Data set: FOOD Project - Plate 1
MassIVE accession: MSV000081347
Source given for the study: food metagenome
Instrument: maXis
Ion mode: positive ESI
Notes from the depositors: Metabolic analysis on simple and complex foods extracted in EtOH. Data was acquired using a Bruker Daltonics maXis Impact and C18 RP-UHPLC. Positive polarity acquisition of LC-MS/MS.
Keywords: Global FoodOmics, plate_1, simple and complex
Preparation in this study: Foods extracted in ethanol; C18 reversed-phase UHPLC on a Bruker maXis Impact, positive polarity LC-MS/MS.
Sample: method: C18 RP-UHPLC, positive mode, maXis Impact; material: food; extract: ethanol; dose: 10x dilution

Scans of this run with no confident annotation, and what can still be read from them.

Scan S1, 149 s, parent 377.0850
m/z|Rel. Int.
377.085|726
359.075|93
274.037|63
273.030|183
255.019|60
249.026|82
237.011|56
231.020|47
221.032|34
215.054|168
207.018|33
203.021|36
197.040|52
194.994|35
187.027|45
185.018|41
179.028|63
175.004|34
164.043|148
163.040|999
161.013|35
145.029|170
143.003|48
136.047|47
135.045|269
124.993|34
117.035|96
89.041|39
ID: Tentatively Chlorogenic Acid, O=C(C=Cc1ccc(O)c(O)c1)OC1CC(O)(C(=O)O)CC(O)C1O (C16H18O9, [M+Na]+).
Peak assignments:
- 135.045 C8H7O2+
- 145.029 C9H5O2+
- 163.040 C9H7O3+
- 215.054 C7H12NaO6+
- 249.026 C8H9O9+
- 359.075 C16H16NaO8+
- 377.085 C16H18NaO9+ (precursor)
Chance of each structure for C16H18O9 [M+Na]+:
- Chlorogenic Acid, O=C(C=Cc1ccc(O)c(O)c1)OC1CC(O)(C(=O)O)CC(O)C1O 0.54
- Cryptochlorogenic acid, O=C(C=Cc1ccc(O)c(O)c1)OC1C(O)CC(O)(C(=O)O)CC1O 0.13
- 1-Caffeoylquinic acid, O=C(C=Cc1ccc(O)c(O)c1)OC1(C(=O)O)CC(O)C(O)C(O)C1 0.05
- other 0.28

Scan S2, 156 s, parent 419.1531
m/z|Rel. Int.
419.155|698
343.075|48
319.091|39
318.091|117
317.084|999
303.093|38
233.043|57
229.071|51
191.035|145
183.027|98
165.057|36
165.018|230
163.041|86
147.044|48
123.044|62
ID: The ion is C16H28NaO11+. A better scan would help confirm this.

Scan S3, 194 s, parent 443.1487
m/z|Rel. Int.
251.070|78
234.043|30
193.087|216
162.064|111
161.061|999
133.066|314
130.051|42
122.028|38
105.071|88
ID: C19H27N2O8S+; most likely C19H26N2O8S as [M+H]+. No structure assigned.
Peak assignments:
- 105.071 C8H9+
- 130.051 C5H8NO3+
- 133.066 C9H9O+
- 161.061 C10H9O2+
- 193.087 C11H13O3+
- 251.070 C8H15N2O5S+
Chance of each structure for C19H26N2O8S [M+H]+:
- N-gamma-glutamyl-S-sinapyl-cysteine, COc1cc(C=CCSCC(NC(=O)CCC(N)C(=O)O)C(=O)O)cc(OC)c1O 0.27
- other 0.73
